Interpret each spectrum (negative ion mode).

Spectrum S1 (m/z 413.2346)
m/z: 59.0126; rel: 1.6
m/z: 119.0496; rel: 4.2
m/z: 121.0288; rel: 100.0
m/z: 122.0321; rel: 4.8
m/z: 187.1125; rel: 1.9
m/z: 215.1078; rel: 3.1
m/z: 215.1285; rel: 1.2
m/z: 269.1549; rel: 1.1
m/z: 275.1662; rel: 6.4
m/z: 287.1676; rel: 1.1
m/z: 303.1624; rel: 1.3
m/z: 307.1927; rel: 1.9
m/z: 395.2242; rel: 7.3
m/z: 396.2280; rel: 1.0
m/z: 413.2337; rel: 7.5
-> Candidate ion formulas, none certain: C26H29N4O- 0.66. The first would be C26H30N4O as [M-H]-. Under C26H29N4O-: fragments: 395.2242 C26H27N4-, 119.0496 C8H7O-. CE 27.5.

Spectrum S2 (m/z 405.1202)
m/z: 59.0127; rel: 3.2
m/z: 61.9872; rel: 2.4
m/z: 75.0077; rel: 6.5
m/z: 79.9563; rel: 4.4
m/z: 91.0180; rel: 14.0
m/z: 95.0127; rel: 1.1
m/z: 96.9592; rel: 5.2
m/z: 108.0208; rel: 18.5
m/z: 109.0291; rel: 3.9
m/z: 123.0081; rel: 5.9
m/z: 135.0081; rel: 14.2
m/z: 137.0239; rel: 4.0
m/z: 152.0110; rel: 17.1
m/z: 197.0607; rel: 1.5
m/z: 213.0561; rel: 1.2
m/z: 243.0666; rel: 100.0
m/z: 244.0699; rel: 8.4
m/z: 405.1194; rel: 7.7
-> Losses from the precursor: C6H10O5 to 243.0666. By mass alone: 108.0208 C4H2N3O-. Candidate ion formulas, none certain: C21H17N4O5- 0.14. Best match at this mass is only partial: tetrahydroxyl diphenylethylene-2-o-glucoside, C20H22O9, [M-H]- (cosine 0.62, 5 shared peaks). CE 27.5.

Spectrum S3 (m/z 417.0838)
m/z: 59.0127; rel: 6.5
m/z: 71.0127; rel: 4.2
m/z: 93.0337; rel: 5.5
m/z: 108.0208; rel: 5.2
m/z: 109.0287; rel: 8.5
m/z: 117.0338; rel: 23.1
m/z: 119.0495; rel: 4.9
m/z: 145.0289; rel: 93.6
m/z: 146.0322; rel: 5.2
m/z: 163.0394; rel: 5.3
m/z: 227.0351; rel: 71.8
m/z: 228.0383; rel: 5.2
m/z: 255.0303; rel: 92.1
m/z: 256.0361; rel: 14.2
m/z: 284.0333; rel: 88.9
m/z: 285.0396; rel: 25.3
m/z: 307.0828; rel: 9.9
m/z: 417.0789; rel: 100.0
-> Losses from the precursor: C6H10O5 to 255.0303. By mass alone: 108.0208 C4H2N3O-. CE 27.5.

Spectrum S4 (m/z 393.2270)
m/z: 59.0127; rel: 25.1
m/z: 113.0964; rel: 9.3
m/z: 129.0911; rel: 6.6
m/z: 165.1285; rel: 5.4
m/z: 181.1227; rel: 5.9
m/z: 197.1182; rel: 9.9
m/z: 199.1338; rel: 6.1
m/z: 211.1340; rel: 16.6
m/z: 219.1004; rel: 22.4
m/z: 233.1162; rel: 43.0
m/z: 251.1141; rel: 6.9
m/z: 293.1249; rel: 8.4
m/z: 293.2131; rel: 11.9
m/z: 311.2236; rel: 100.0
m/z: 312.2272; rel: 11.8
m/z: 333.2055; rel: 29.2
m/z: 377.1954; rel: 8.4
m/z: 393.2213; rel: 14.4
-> Losses from the precursor: C2H4O2 to 333.2055. By mass alone: 165.1285 C11H17O-. CE 27.5.

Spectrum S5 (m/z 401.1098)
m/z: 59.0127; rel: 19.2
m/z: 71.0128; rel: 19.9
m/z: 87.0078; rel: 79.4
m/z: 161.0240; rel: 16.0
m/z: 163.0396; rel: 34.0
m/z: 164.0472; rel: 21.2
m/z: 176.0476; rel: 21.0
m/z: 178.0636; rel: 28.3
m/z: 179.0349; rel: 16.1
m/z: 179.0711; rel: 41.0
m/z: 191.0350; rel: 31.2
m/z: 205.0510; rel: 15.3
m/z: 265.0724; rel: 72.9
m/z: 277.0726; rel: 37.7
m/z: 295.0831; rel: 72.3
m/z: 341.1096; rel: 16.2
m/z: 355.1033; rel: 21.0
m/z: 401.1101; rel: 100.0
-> Composition C17H21O11-; not identified further. CE 27.5.
Peaks: m/z 401.1101 C17H21O11- (precursor); m/z 355.1033 C16H19O9-; m/z 295.0831 C14H15O7-; m/z 277.0726 C14H13O6-; m/z 265.0724 C13H13O6-; m/z 205.0510 C11H9O4-; m/z 191.0350 C10H7O4-; m/z 179.0711 C10H11O3-; m/z 179.0349 C9H7O4-; m/z 178.0636 C10H10O3-•; m/z 176.0476 C10H8O3-•; m/z 163.0396 C9H7O3-; m/z 161.0240 C9H5O3-

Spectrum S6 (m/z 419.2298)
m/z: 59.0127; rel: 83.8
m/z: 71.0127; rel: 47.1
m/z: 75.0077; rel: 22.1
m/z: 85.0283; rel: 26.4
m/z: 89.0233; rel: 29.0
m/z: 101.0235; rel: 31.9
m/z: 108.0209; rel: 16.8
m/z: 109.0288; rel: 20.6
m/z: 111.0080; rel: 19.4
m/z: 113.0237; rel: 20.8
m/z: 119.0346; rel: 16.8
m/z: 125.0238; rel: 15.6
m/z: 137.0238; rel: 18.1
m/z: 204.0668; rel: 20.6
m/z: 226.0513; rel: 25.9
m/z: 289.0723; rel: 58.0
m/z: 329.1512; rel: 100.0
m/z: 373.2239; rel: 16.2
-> Losses from the precursor: CH2O2 to 373.2239. By mass alone: 108.0209 C4H2N3O-. CE 27.5.

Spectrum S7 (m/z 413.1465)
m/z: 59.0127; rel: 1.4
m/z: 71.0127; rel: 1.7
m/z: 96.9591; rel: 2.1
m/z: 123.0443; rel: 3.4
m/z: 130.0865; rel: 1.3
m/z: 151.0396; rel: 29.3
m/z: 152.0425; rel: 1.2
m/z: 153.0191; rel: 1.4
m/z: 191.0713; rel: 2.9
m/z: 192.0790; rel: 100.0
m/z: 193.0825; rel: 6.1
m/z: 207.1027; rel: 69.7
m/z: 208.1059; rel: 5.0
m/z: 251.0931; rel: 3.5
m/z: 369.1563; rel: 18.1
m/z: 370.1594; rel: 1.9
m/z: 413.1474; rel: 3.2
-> Tentative composition C19H25O10-. CE 27.5.
Peaks: m/z 413.1474 C19H25O10- (precursor); m/z 369.1563 C18H25O8-; m/z 207.1027 C12H15O3-; m/z 192.0790 C11H12O3-•; m/z 151.0396 C8H7O3-

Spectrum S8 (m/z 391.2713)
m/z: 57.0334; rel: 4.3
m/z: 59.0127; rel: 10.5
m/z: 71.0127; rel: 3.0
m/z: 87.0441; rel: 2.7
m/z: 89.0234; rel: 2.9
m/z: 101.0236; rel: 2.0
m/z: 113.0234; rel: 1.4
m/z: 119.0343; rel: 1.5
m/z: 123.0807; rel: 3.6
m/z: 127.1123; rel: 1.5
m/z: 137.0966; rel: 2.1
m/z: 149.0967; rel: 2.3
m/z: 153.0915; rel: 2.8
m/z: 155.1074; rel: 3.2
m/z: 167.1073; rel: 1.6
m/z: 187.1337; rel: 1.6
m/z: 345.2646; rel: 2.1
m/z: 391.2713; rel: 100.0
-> Candidate ion formulas, none certain: C21H35N4O3- 0.71. Under C21H35N4O3-: assigned ions: 187.1337 C10H19O3-, 167.1073 C10H15O2-, 155.1074 C9H15O2-, 149.0967 C10H13O-, 137.0966 C9H13O-, 127.1123 C8H15O-. CE 27.5.

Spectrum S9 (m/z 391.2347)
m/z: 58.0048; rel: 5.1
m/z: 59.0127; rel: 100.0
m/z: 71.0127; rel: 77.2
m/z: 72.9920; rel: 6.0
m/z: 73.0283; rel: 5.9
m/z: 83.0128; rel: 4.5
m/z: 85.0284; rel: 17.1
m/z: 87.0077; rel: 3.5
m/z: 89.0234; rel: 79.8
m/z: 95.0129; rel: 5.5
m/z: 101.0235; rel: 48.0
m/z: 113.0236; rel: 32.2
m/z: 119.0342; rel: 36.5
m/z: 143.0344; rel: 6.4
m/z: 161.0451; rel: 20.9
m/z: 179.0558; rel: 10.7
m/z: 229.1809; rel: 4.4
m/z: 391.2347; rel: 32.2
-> Candidate ion formulas, none certain: C20H31N4O4- 0.14. CE 27.5.

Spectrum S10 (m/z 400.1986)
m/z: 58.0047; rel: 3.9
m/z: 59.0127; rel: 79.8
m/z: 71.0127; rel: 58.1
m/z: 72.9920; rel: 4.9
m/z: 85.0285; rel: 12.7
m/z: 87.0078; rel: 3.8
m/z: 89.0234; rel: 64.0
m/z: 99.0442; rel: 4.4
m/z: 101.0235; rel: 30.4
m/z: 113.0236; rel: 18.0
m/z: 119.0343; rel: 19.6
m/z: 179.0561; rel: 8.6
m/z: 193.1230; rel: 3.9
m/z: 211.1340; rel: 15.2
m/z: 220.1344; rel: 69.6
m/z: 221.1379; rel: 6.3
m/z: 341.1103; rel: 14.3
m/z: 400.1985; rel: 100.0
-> Losses from the precursor: C6H12O6 to 220.1344. CE 27.5.

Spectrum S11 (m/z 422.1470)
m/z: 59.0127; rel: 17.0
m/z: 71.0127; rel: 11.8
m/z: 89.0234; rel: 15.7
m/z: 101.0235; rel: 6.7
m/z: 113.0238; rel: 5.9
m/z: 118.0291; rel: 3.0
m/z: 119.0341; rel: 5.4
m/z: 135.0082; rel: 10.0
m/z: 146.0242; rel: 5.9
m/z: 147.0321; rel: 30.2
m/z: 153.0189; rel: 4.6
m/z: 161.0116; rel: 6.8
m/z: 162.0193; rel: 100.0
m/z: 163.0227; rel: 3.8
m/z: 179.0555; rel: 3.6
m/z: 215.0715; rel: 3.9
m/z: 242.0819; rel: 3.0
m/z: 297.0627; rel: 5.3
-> Unknown. CE 27.5.

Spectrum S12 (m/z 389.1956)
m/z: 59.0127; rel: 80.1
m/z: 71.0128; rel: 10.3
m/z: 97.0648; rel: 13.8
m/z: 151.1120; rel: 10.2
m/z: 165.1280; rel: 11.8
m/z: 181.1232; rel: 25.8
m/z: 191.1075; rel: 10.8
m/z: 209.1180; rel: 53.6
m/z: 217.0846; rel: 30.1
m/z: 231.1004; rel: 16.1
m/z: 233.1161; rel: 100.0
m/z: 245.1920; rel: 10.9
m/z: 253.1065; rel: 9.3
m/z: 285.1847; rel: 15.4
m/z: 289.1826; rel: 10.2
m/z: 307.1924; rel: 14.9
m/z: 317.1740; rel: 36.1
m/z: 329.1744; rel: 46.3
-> Losses from the precursor: C2H4O2 to 329.1744. CE 27.5.

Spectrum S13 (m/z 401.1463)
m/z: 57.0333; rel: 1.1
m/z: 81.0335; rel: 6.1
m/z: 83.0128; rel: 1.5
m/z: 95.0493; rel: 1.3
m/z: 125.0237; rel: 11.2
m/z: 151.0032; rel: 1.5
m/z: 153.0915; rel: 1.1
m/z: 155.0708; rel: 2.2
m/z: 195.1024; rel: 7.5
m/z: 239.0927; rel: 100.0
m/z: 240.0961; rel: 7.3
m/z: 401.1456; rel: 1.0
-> C18H25O10-; most likely C18H26O10 as [M-H]-. No structure assigned. CE 27.5.
Peaks: m/z 401.1456 C18H25O10- (precursor); m/z 239.0927 C12H15O5-; m/z 195.1024 C11H15O3-; m/z 125.0237 C6H5O3-

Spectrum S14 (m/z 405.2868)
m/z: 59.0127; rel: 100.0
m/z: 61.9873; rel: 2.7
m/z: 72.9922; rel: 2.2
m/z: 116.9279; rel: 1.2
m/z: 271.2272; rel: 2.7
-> Candidate ion formulas, none certain: C22H37N4O3- 0.24. CE 27.5.

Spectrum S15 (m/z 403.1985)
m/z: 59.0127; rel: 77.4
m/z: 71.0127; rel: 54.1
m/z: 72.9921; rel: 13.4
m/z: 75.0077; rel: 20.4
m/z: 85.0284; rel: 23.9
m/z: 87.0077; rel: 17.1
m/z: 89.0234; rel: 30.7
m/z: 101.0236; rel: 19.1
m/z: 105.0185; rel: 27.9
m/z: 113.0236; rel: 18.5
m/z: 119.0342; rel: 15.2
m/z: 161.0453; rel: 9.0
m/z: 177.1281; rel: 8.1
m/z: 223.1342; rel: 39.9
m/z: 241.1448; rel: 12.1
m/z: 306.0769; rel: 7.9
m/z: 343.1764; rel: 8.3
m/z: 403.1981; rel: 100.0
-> Losses from the precursor: C6H10O5 to 241.1448. Candidate ion formulas, none certain: C20H27N4O5- 0.42. CE 27.5.

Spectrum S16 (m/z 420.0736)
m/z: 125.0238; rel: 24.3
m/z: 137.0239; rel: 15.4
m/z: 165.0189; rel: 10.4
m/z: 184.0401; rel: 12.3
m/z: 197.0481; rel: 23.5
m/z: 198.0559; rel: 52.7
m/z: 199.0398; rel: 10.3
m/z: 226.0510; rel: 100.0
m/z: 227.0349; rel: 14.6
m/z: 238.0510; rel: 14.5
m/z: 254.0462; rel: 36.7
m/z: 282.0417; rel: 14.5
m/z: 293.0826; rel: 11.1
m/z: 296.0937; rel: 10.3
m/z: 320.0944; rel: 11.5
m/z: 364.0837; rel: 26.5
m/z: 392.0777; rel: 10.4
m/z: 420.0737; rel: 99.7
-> Candidate ion formulas, none certain: C14H20N3O8P2- 0.39; C14H18N3O10S- 0.10. CE 27.5.

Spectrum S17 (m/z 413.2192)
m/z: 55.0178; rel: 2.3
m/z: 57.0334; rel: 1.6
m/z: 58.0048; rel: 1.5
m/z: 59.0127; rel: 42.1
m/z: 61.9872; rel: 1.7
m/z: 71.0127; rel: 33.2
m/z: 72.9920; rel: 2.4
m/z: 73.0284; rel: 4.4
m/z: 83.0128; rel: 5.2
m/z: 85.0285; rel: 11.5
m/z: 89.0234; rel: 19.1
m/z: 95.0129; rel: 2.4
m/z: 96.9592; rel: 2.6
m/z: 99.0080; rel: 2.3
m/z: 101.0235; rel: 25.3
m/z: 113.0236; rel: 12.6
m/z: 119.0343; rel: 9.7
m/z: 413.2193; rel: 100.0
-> Candidate ion formulas, none certain: C22H29N4O4- 0.22. CE 27.5.

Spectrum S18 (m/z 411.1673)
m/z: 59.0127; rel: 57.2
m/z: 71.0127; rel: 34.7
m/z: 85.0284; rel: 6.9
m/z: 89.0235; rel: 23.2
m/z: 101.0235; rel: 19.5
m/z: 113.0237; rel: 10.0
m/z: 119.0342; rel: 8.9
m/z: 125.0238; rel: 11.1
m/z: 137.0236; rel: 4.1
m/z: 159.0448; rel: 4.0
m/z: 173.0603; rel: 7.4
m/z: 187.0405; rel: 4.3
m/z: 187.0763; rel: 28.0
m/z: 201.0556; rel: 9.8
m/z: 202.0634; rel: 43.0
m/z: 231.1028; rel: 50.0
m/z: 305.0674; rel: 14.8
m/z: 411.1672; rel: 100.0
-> Candidate ion formulas, none certain: C21H23N4O5- 0.36. CE 27.5.

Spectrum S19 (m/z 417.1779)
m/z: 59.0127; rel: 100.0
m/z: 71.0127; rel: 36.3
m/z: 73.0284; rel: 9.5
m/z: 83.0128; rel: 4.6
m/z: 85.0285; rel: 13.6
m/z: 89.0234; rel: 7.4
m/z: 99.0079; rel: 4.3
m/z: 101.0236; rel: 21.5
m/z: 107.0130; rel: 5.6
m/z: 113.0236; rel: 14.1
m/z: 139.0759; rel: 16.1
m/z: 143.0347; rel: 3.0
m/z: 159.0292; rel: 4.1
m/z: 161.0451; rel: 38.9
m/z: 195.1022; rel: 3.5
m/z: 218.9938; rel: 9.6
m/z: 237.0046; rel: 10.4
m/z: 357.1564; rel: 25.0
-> Losses from the precursor: C2H4O2 to 357.1564. Candidate ion formulas, none certain: C20H25N4O6- 0.42. CE 27.5.

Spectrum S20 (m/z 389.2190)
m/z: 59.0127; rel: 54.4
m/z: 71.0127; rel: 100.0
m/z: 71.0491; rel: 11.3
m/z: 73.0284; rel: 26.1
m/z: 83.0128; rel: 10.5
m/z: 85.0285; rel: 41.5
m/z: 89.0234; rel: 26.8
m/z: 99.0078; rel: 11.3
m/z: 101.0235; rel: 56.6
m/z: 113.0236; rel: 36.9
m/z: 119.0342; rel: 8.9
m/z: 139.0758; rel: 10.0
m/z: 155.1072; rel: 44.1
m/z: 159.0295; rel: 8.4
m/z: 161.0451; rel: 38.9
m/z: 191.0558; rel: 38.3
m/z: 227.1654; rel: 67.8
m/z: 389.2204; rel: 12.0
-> Losses from the precursor: C6H10O5 to 227.1654. Candidate ion formulas, none certain: C20H29N4O4- 0.12. CE 27.5.

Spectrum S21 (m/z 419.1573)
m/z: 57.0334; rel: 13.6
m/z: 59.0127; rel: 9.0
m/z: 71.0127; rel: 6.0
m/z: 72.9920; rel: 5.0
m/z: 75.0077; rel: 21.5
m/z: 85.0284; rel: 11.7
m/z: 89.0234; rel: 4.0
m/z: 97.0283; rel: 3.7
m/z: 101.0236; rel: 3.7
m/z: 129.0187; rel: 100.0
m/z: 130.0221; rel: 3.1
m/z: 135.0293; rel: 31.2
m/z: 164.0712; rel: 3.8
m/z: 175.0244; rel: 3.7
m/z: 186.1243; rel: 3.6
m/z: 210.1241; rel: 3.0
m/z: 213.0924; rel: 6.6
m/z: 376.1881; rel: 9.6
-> Candidate ion formulas, none certain: C19H23N4O7- 0.32. CE 27.5.

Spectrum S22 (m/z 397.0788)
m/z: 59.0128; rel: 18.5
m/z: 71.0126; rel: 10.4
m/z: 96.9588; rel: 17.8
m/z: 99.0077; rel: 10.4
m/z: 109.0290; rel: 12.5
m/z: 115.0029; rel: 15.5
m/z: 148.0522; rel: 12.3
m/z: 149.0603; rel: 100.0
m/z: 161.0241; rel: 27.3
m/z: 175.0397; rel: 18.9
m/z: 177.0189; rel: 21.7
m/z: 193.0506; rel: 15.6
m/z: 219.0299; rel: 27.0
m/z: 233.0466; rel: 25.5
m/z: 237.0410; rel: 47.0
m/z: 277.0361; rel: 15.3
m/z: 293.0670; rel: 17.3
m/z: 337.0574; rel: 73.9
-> Losses from the precursor: C2H4O2 to 337.0574. Candidate ion formulas, none certain: C18H13N4O7- 0.19. CE 27.5.

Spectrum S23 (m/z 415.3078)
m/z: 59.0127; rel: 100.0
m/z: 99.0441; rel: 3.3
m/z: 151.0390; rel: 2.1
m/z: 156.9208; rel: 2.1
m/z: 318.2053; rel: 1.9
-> Candidate ion formulas, none certain: C24H39N4O2- 0.39. CE 27.5.

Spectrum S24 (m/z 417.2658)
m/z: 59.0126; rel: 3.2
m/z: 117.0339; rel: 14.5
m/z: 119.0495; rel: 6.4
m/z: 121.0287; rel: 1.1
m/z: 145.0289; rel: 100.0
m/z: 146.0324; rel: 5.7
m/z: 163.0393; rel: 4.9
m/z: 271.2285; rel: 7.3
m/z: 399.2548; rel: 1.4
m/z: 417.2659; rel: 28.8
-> No annotation. CE 27.5.

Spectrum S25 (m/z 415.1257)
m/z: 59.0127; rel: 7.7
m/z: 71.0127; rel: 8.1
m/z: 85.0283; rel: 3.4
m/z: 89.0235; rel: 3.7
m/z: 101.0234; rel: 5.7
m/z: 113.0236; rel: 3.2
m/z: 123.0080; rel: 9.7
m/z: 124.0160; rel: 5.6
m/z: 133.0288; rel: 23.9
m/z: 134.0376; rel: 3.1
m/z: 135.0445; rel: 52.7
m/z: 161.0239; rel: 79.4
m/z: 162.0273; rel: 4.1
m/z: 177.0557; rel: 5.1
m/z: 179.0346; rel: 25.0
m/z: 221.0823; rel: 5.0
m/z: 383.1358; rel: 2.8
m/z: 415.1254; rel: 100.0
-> Candidate ion formulas, none certain: C19H19N4O7- 0.20. CE 27.5.

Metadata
Species named by the depositors: Macadamia ternifolia
MS platform: Q Exactive
Study: Reference metabolome of Macadamia ternifolia, several tissues, redundant spectra removed
